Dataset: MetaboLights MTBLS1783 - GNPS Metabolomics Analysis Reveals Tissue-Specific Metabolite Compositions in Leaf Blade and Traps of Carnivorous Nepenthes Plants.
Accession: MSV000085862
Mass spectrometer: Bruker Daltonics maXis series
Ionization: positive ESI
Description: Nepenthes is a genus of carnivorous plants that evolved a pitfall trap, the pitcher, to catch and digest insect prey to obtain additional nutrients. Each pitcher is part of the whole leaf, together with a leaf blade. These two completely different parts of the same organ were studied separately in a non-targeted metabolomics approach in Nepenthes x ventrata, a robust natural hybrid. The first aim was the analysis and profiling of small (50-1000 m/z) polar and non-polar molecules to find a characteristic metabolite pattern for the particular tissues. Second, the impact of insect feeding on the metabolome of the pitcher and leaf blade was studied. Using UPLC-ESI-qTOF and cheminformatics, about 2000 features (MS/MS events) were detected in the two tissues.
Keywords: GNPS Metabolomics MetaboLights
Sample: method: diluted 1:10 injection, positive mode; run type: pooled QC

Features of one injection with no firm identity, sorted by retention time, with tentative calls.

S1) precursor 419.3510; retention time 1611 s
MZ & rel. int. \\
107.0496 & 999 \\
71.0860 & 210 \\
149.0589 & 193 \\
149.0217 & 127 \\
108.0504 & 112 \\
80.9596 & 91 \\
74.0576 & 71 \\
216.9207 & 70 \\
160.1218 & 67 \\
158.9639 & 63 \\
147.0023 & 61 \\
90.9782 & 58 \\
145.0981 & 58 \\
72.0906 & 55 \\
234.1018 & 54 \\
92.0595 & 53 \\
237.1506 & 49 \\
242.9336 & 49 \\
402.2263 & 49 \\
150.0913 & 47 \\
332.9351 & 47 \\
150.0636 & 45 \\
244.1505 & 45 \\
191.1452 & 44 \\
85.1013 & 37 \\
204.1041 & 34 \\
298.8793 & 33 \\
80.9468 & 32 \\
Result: C27H47O3+; most likely C27H46O3 as [M+H]+. No structure assigned. Confidence 0.83.
Chance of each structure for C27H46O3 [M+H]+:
30% 21-(4-hydroxyphenyl)henicosanoic acid, O=C(O)CCCCCCCCCCCCCCCCCCCCc1ccc(O)cc1
7% octadecyl 3-(4-hydroxyphenyl)propanoate, CCCCCCCCCCCCCCCCCCOC(=O)CCc1ccc(O)cc1
4% 3-(4-hydroxyphenyl)propyl octadecanoate, CCCCCCCCCCCCCCCCCC(=O)OCCCc1ccc(O)cc1
59% something else
Fragment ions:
71.0860: C5H11+
107.0496: C7H7O+
149.0589: C9H9O2+

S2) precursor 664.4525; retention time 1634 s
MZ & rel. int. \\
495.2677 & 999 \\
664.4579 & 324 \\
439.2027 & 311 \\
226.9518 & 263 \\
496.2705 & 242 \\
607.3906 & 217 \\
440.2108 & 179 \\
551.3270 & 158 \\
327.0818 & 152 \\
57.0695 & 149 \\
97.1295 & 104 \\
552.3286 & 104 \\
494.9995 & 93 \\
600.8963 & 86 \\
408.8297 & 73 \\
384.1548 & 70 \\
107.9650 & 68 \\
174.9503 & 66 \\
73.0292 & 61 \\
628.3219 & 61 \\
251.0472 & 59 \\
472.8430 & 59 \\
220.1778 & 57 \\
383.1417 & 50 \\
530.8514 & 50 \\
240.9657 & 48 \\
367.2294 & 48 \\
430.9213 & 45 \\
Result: Ion formula probably C42H64O4P+. What was isolated is the M+1 isotope of that ion. Confidence 0.77.

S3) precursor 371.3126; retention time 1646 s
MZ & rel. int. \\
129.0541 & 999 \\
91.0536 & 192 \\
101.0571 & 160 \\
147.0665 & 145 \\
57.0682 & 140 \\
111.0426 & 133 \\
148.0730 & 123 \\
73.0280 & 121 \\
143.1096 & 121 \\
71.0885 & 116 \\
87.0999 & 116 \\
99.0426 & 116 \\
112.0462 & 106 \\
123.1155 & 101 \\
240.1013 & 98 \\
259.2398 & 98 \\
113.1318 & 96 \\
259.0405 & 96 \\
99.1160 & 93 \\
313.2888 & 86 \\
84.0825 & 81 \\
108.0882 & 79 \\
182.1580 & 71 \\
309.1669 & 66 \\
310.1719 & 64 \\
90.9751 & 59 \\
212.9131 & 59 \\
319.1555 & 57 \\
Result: Composition C22H43O4+; not identified further. This scan alone may not settle the call. Confidence 0.96.
Fragment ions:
73.0280: C3H5O2+
91.0536: C7H7+
99.1160: C7H15+
113.1318: C8H17+
129.0541: C6H9O3+

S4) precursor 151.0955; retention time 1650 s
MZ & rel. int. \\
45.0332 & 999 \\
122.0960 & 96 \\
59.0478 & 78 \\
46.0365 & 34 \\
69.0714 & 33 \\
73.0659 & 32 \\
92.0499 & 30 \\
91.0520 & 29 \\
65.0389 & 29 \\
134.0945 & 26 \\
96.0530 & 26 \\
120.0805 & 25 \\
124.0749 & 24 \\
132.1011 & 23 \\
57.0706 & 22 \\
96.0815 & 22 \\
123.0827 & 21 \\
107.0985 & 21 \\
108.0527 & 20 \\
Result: Ion formula probably C6H15O4+. Confidence 0.80.
Fragment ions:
45.0332: C2H5O+ (C4H10O3 lost)

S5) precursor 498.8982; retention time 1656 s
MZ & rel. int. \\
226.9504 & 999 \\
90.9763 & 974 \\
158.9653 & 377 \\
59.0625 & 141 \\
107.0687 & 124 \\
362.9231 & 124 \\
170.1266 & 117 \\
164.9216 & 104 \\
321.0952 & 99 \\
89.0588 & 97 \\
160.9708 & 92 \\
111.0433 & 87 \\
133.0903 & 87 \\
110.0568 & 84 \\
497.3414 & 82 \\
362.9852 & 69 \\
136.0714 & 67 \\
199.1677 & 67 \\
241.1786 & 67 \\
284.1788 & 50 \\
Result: Probably not a sample metabolite as such: salt cluster ion, C7H3O10F6Na6+. Confidence 0.96.

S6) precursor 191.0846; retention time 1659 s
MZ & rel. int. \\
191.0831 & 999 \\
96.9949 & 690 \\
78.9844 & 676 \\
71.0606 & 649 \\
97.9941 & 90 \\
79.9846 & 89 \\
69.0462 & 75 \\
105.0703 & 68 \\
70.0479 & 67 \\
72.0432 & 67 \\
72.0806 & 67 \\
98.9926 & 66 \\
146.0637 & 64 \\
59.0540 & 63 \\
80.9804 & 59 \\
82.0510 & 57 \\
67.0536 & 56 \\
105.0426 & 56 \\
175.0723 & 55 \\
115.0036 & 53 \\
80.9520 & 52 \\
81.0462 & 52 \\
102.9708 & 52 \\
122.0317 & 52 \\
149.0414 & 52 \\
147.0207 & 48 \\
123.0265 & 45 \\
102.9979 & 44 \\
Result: Small ions: 72.0806 C4H10N+, 71.0606 C3H7N2+, 67.0536 C5H7+.

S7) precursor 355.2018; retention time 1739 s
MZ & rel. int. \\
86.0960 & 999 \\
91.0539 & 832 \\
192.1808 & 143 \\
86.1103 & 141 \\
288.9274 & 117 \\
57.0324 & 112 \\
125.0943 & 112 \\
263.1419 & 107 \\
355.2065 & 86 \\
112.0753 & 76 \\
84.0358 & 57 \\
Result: Ion formula probably C21H27N2O3+. This scan alone may not settle the call. Confidence 0.72.
Fragment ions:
57.0324: C3H5O+
86.0960: C5H12N+
91.0539: C7H7+
112.0753: C6H10NO+
263.1419: C19H19O+ (C2H8N2O2 lost)
